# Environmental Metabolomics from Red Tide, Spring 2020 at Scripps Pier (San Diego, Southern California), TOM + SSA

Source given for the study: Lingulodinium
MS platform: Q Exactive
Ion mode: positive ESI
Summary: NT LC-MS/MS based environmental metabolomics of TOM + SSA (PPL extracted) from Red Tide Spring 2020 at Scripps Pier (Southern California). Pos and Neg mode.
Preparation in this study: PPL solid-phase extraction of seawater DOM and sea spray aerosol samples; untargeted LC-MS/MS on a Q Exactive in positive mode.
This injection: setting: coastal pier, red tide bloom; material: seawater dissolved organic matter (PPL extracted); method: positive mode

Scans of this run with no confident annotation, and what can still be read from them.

add_spectrum(spectrumId="S1", precursorMz=642.5145, precursorCharge="1+", rtSeconds=688, mz_array=[89.0603, 133.0859, 177.1127, 85.1018, 355.0700, 277.1596, 415.2534, 97.1019, 570.2598], intensity_array=[100, 44, 14, 14, 8, 6, 5, 5, 5], ann=["C4H9O2+", "C6H13O3+", "C8H17O4+", "C6H13+", "", "", "C18H39O10+", "C7H13+", ""])
Call: C33H72NO10+; most likely C33H68O10 as [M+NH4]+. No structure assigned.
Structure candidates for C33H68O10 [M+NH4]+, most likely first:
  CCCCCCCCCCCCCCCOCCOCCOCCOCCOCCOCCOCCOCCOCCO 0.46
  CCCCCCCCCCCCCC(C)OCCOCCOCCOCCOCCOCCOCCOCCOCCO (in silico) 0.03
  something else 0.51

add_spectrum(spectrumId="S2", precursorMz=510.4360, precursorCharge="1+", rtSeconds=689, mz_array=[89.0603, 133.0862, 493.4100, 283.1753, 85.1018, 177.1123, 97.1018, 299.2950, 83.0862, 195.1234, 239.1503, 221.1397, 87.0449, 99.1173, 117.0917], intensity_array=[100, 55, 19, 19, 16, 14, 5, 5, 4, 3, 3, 2, 2, 2, 2], ann=["", "", "C27H57O7+", "C12H27O7+", "C6H13+", "", "C7H13+", "", "", "", "", "", "", "", ""])
Call: Tentatively CCCCCCCCCCCCCCCOCCOCCOCCOCCOCCOCCO or a related isomer (C27H56O7, [M+NH4]+). Likely class: Organooxygen compounds.
Structure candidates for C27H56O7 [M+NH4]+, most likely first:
  CCCCCCCCCCCCCCCOCCOCCOCCOCCOCCOCCO 0.50
  something else 0.50

add_spectrum(spectrumId="S3", precursorMz=554.4623, precursorCharge="1+", rtSeconds=690, mz_array=[89.0603, 133.0861, 355.0704, 223.0634, 85.1019, 285.0094, 177.1127, 91.0582, 299.0607, 537.4337, 225.0436, 371.1019, 327.2022, 121.1016, 121.0655, 97.1020, 93.0707, 373.0820], intensity_array=[100, 54, 33, 21, 19, 16, 14, 14, 13, 12, 11, 10, 9, 7, 6, 6, 6, 5], ann=["", "", "", "", "C6H13+", "", "", "", "", "", "", "", "C14H31O8+", "C9H13+", "C8H9O+", "C7H13+", "C7H9+", ""])
Call: Tentatively CCCCCCCCCCCCCCCOCCOCCOCCOCCOCCOCCOCCO or a related isomer (C29H60O8, [M+NH4]+).
Structure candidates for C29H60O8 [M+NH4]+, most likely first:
  CCCCCCCCCCCCCCCOCCOCCOCCOCCOCCOCCOCCO 0.42
  something else 0.58

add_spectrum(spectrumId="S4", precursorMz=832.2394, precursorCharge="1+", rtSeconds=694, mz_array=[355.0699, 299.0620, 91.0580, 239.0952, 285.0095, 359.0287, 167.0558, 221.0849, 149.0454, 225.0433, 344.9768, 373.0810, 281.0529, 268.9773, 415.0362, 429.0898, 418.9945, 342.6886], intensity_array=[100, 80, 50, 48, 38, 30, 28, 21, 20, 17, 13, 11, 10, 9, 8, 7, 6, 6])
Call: Reads as siloxane background ion.

add_spectrum(spectrumId="S5", precursorMz=462.3130, precursorCharge="1+", rtSeconds=705, mz_array=[375.2085, 235.0518, 305.1300, 445.2865, 95.0496], intensity_array=[100, 57, 57, 15, 2], ann=["C22H32O3P+", "C12H12O3P+", "C17H22O3P+", "C27H42O3P+", ""])
Call: Ion formula probably C27H45NO3P+. Another ion of the same compound would help confirm this.

add_spectrum(spectrumId="S6", precursorMz=492.3234, precursorCharge="1+", rtSeconds=706, mz_array=[405.2190, 335.1406, 265.0624, 475.2973], intensity_array=[100, 54, 51, 26], ann=["C23H34O4P+", "C18H24O4P+", "C13H14O4P+", "C28H44O4P+"])
Call: Ion formula probably C28H47NO4P+. Another ion of the same compound would help confirm this.

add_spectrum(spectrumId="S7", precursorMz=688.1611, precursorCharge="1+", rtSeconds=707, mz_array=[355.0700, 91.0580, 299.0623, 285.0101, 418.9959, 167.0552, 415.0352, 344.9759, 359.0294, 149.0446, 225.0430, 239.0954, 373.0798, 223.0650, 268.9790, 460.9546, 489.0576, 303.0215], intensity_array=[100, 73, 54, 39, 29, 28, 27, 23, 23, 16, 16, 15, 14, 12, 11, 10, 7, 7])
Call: Reads as siloxane background ion.

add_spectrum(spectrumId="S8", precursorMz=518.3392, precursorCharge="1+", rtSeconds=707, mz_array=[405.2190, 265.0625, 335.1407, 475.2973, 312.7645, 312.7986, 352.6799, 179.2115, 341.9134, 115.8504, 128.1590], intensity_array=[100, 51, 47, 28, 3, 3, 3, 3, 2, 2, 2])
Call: Tentative formulas, best first: C30H49NO4P+ (72% of fragment height). The first would be C30H48NO4P as [M+H]+. Assuming C30H49NO4P+: fragment formulas: 475.2973 C28H44O4P+, 405.2190 C23H34O4P+, 335.1407 C18H24O4P+, 265.0625 C13H14O4P+. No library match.

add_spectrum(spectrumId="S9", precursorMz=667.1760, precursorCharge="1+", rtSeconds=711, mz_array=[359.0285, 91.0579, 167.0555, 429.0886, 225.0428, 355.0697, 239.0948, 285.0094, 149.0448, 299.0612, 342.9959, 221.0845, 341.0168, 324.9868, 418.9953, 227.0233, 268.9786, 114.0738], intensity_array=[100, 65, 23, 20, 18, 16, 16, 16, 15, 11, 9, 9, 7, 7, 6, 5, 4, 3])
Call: Reads as siloxane background ion.

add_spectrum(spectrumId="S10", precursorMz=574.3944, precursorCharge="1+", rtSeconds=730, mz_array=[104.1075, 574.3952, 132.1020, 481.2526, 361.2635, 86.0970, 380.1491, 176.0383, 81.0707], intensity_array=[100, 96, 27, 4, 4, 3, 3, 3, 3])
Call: By mass alone: 132.1020 C6H14NO2+, 104.1075 C5H14NO+. Possible markers: 104.1075 (choline). No confident formula. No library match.

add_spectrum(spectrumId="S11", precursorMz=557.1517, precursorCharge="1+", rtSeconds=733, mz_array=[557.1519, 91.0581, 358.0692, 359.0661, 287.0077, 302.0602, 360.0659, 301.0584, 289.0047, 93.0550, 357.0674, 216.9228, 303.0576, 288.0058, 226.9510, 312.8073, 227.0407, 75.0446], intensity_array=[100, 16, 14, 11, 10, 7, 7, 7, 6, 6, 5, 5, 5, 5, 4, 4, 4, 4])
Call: By mass alone: 93.0550 C3H9O3+, 75.0446 C3H7O2+. No confident formula. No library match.

add_spectrum(spectrumId="S12", precursorMz=863.6365, precursorCharge="1+", rtSeconds=734, mz_array=[863.6385, 227.1048, 421.2364, 439.2462, 447.3826, 651.4948, 845.6160, 403.2268, 175.0735, 291.1834, 608.1389, 168.8760, 377.2476, 242.7918, 89.9579], intensity_array=[100, 49, 39, 36, 33, 28, 15, 8, 8, 7, 7, 7, 6, 6, 6], ann=["C52H88NaO8+ precursor", "C13H16NaO2+", "", "C25H36NaO5+", "", "C40H68NaO5+", "", "", "C9H12NaO2+", "", "", "", "C26H33O2+", "", ""])
Call: Ion formula probably C52H88NaO8+.

add_spectrum(spectrumId="S13", precursorMz=1073.6173, precursorCharge="1+", rtSeconds=739, mz_array=[537.3131, 327.0782, 467.2347, 397.1564], intensity_array=[100, 44, 39, 34], ann=["", "C18H16O4P+", "", ""])
Call: Ion formula probably C66H91O8P2+. Another ion of the same compound would help confirm this.

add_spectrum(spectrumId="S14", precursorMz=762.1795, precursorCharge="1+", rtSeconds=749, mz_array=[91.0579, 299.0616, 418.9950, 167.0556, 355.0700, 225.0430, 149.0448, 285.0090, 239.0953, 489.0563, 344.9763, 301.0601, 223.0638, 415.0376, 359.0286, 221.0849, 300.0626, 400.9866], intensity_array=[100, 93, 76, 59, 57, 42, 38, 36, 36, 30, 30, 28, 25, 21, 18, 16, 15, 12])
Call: By mass alone: 149.0448 C5H9O5+. No confident formula. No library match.

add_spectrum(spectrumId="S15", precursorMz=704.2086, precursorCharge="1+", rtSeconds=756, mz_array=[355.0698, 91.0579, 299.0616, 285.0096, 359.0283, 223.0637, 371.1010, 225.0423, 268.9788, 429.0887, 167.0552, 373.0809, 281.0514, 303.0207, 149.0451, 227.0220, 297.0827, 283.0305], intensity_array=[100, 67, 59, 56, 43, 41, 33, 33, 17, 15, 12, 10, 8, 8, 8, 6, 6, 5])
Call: Reads as siloxane background ion.

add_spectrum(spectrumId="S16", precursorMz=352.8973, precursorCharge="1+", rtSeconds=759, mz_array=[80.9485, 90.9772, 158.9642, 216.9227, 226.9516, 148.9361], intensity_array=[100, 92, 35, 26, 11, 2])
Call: Reads as inorganic or metal-containing ion.

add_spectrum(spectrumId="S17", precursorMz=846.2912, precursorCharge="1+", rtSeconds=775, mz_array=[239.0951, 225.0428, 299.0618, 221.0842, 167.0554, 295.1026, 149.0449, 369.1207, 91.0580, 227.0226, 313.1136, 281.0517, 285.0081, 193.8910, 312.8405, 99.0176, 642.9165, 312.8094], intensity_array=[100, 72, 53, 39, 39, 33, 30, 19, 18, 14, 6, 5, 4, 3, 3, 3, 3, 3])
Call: Reads as siloxane background ion.

add_spectrum(spectrumId="S18", precursorMz=516.3887, precursorCharge="1+", rtSeconds=779, mz_array=[516.3897, 104.1075, 132.1021, 86.0972], intensity_array=[100, 94, 19, 4], ann=["C28H54NO7+ precursor", "C5H14NO+", "C6H14NO2+", "C5H12N+"])
Call: Tentatively LDGCC 18:1, CCCCCCCCC=CCCCCCCCC(=O)OCC(O)COC(OCC[N+](C)(C)C)C(=O)[O-] or a related isomer (C28H53NO7, [M+H]+).
Structure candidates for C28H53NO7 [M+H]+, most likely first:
  LDGCC 18:1, CCCCCCCCC=CCCCCCCCC(=O)OCC(O)COC(OCC[N+](C)(C)C)C(=O)[O-] 0.63
  something else 0.37

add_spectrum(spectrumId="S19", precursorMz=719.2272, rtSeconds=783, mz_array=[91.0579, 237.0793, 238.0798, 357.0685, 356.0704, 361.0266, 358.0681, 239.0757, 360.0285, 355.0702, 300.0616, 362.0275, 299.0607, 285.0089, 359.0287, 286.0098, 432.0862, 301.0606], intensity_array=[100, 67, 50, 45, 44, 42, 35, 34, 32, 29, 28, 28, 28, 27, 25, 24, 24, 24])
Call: No confident formula. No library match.

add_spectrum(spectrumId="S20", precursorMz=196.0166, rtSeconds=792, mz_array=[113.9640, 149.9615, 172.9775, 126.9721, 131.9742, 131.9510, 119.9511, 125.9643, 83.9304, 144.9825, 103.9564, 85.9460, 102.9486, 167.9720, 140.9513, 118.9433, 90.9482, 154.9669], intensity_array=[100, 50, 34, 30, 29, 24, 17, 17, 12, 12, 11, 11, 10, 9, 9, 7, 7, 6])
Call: Reads as inorganic or metal-containing ion.
